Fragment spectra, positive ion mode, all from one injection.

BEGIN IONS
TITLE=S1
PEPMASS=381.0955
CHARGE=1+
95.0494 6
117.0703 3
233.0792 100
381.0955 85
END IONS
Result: Likely formula C19H18O7 ([M+Na]+, ion C19H18NaO7+). This scan alone may not settle the call. Confidence 0.72. Eluted at 248 s.
Peak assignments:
  95.0494 = C6H7O+
  233.0792 = C11H14NaO4+
  381.0955 = C19H18NaO7+ (precursor)

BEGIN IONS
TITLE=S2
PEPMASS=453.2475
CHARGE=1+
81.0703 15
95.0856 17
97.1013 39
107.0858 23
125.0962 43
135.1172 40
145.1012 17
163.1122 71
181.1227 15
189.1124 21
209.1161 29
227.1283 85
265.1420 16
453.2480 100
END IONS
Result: Best ion formula, uncertain: C24H37O8+. Another ion of the same compound would help confirm this. Confidence 0.59. Eluted at 256 s.
Peak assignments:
  81.0703 = C6H9+
  95.0856 = C7H11+
  97.1013 = C7H13+
  107.0858 = C8H11+
  125.0962 = C8H13O+
  135.1172 = C10H15+
  145.1012 = C11H13+
  163.1122 = C11H15O+
  181.1227 = C11H17O2+
  189.1124 = C9H17O4+
  227.1283 = C12H19O4+
  453.2480 = C24H37O8+ (precursor)

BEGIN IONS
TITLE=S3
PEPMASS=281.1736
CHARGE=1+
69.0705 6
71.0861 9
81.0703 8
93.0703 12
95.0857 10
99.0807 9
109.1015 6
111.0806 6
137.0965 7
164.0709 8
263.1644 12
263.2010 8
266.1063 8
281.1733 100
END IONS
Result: Best ion formula, uncertain: C14H26NaO4+. This scan alone may not settle the call. Confidence 0.84. Eluted at 247 s.
Possible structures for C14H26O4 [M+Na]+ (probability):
  Tetradecanedioic acid, O=C(O)CCCCCCCCCCCCC(=O)O: 12%
  none of these: 88%
Peak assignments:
  69.0705 = C5H9+
  71.0861 = C5H11+
  81.0703 = C6H9+
  93.0703 = C7H9+
  95.0857 = C7H11+
  99.0807 = C6H11O+
  109.1015 = C8H13+
  111.0806 = C7H11O+
  137.0965 = C9H13O+
  281.1733 = C14H26NaO4+ (precursor)

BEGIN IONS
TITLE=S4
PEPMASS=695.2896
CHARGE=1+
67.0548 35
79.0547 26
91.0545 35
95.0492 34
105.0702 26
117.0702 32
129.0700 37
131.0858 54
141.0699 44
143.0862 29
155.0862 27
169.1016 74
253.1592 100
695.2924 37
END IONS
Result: Likely formula C32H48O15 ([M+Na]+, ion C32H48NaO15+). Another ion of the same compound would help confirm this. Confidence 0.76. Eluted at 266 s.
Peak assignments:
  67.0548 = C5H7+
  79.0547 = C6H7+
  91.0545 = C7H7+
  95.0492 = C6H7O+
  105.0702 = C8H9+
  117.0702 = C9H9+
  129.0700 = C10H9+
  131.0858 = C10H11+
  141.0699 = C11H9+
  143.0862 = C11H11+
  155.0862 = C12H11+
  169.1016 = C13H13+
  253.1592 = C18H21O+
  695.2924 = C32H48NaO15+ (precursor)

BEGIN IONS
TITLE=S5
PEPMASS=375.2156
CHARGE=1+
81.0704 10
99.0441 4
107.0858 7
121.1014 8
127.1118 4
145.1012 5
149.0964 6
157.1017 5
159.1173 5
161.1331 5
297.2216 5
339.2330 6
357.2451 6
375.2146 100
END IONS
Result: By mass alone: 161.1331 C12H17+, 159.1173 C12H15+, 157.1017 C12H13+, 149.0964 C10H13O+, 145.1012 C11H13+, 127.1118 C8H15O+, 121.1014 C9H13+, 107.0858 C8H11+, 99.0441 C5H7O2+, 81.0704 C6H9+. Eluted at 248 s.

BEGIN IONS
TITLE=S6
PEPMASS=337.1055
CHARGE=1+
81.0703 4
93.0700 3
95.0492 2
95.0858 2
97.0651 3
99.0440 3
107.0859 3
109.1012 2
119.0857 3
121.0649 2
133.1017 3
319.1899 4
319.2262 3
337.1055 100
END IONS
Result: Best ion formula, uncertain: C15H22KO6+. Confidence 0.55. Eluted at 249 s.
Peak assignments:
  81.0703 = C6H9+
  93.0700 = C7H9+
  95.0492 = C6H7O+
  95.0858 = C7H11+
  97.0651 = C6H9O+
  99.0440 = C5H7O2+
  107.0859 = C8H11+
  109.1012 = C8H13+
  119.0857 = C9H11+
  121.0649 = C8H9O+
  133.1017 = C10H13+
  337.1055 = C15H22KO6+ (precursor)

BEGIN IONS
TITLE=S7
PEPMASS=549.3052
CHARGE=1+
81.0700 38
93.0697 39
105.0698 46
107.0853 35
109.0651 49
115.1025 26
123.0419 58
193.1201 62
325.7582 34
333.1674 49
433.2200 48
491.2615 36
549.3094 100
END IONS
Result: Best ion formula, uncertain: C28H46NaO9+. Confidence 0.55. Eluted at 249 s.
Peak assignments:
  81.0700 = C6H9+
  93.0697 = C7H9+
  105.0698 = C8H9+
  107.0853 = C8H11+
  109.0651 = C7H9O+
  123.0419 = C5H8NaO2+
  193.1201 = C10H18NaO2+
  333.1674 = C17H26NaO5+
  433.2200 = C22H34NaO7+
  491.2615 = C25H40NaO8+
  549.3094 = C28H46NaO9+ (precursor)

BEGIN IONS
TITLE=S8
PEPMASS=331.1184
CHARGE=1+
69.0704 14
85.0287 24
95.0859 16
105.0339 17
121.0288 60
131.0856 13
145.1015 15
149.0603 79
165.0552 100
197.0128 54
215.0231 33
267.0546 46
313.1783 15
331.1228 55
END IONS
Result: Best ion formula, uncertain: C18H19O6+. Confidence 0.82. Eluted at 253 s.
Possible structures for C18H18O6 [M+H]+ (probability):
  O=C(OCCOCCOC(=O)c1ccc(O)cc1)c1ccccc1 (in silico): 9%
  O=C(OCCOCCOC(=O)c1ccccc1O)c1ccccc1 (in silico): 8%
  none of these: 83%
Peak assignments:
  69.0704 = C5H9+
  85.0287 = C4H5O2+
  95.0859 = C7H11+
  105.0339 = C7H5O+
  121.0288 = C7H5O2+
  131.0856 = C10H11+
  145.1015 = C11H13+
  149.0603 = C9H9O2+
  165.0552 = C9H9O3+

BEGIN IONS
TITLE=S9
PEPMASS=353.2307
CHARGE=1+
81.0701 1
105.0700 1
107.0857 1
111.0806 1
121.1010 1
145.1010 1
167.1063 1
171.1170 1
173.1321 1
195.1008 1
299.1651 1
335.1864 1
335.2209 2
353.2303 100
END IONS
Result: Best ion formula, uncertain: C18H34NaO5+. Class: Fatty Acyls. This scan alone may not settle the call. Confidence 0.69. Eluted at 251 s.
Peak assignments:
  81.0701 = C6H9+
  105.0700 = C8H9+
  107.0857 = C8H11+
  111.0806 = C7H11O+
  121.1010 = C9H13+
  145.1010 = C11H13+
  167.1063 = C10H15O2+
  171.1170 = C13H15+
  173.1321 = C13H17+
  335.2209 = C18H32NaO4+
  353.2303 = C18H34NaO5+ (precursor)

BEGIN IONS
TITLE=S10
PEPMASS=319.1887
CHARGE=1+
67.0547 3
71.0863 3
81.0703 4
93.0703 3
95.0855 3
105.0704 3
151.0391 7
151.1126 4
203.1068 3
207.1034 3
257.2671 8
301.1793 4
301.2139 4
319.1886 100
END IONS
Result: Best ion formula, uncertain: C17H28NaO4+. Another ion of the same compound would help confirm this. Confidence 0.81. Eluted at 265 s.
Peak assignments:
  67.0547 = C5H7+
  71.0863 = C5H11+
  81.0703 = C6H9+
  93.0703 = C7H9+
  95.0855 = C7H11+
  105.0704 = C8H9+
  151.0391 = C8H7O3+
  151.1126 = C10H15O+
  301.1793 = C17H26NaO3+
  319.1886 = C17H28NaO4+ (precursor)

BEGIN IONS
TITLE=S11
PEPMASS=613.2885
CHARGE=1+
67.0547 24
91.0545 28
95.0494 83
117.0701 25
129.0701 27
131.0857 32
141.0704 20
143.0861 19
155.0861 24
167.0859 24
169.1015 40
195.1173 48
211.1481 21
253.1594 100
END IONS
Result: By mass alone: 169.1015 C13H13+, 155.0861 C12H11+, 143.0861 C11H11+, 141.0704 C11H9+, 131.0857 C10H11+, 129.0701 C10H9+, 117.0701 C9H9+, 95.0494 C6H7O+, 91.0545 C7H7+, 67.0547 C5H7+. Commonly read as 91.0545 (benzyl or tropylium), though other structures fit. Formula candidates: C30H45O13+ (100% of fragment height). Eluted at 266 s.

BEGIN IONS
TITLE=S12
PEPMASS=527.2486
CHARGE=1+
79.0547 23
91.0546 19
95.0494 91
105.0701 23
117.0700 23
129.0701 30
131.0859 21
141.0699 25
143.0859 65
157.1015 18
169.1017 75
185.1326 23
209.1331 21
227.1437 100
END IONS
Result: Likely formula C26H38O11 ([M+H]+, ion C26H39O11+). Confidence 0.89. Eluted at 257 s.
Peak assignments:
  79.0547 = C6H7+
  91.0546 = C7H7+
  95.0494 = C6H7O+
  105.0701 = C8H9+
  117.0700 = C9H9+
  129.0701 = C10H9+
  131.0859 = C10H11+
  141.0699 = C11H9+
  143.0859 = C11H11+
  157.1015 = C12H13+
  169.1017 = C13H13+
  185.1326 = C14H17+
  209.1331 = C16H17+
  227.1437 = C16H19O+

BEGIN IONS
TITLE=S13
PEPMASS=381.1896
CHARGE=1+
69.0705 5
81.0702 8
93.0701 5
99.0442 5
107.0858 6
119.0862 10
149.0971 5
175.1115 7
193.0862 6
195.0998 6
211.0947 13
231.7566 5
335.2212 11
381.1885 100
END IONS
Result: Best ion formula, uncertain: C18H30NaO7+. This scan alone may not settle the call. Confidence 0.69. Eluted at 263 s.
Peak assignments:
  69.0705 = C5H9+
  81.0702 = C6H9+
  93.0701 = C7H9+
  99.0442 = C5H7O2+
  107.0858 = C8H11+
  119.0862 = C9H11+
  149.0971 = C10H13O+
  175.1115 = C12H15O+
  193.0862 = C11H13O3+
  195.0998 = C9H16NaO3+
  211.0947 = C9H16NaO4+
  381.1885 = C18H30NaO7+ (precursor)

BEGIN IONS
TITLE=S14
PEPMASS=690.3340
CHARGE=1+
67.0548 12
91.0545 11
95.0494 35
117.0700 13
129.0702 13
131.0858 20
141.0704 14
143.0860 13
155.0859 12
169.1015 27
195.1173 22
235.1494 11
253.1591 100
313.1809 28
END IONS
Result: Likely formula C32H48O15 ([M+NH4]+, ion C32H52NO15+). Confidence 0.81. Eluted at 267 s.
Peak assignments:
  67.0548 = C5H7+
  91.0545 = C7H7+
  95.0494 = C6H7O+
  117.0700 = C9H9+
  129.0702 = C10H9+
  131.0858 = C10H11+
  141.0704 = C11H9+
  143.0860 = C11H11+
  155.0859 = C12H11+
  169.1015 = C13H13+
  195.1173 = C15H15+
  235.1494 = C18H19+
  253.1591 = C18H21O+
  313.1809 = C20H25O3+

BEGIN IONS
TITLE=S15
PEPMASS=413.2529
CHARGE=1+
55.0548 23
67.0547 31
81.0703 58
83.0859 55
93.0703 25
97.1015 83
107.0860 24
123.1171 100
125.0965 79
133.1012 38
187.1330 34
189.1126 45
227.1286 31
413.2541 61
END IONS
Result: Best ion formula, uncertain: C22H37O7+. Confidence 0.56. Eluted at 259 s.
Peak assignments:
  55.0548 = C4H7+
  67.0547 = C5H7+
  81.0703 = C6H9+
  83.0859 = C6H11+
  93.0703 = C7H9+
  97.1015 = C7H13+
  107.0860 = C8H11+
  123.1171 = C9H15+
  125.0965 = C8H13O+
  133.1012 = C10H13+
  187.1330 = C10H19O3+
  189.1126 = C9H17O4+
  227.1286 = C12H19O4+
  413.2541 = C22H37O7+ (precursor)

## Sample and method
Species: Homo sapiens
Instrument: Q Exactive
Preparation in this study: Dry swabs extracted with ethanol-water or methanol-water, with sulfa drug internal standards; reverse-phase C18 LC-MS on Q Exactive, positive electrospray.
Extract: ethanol-water (1:1)
Treatment: bacteriophage therapy with antibiotics
Material: skin swab
Clinical group: Staphylococcus aureus device infection
Method: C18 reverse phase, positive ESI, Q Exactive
Time: day 8
Dataset: Bacteriophage
Accession: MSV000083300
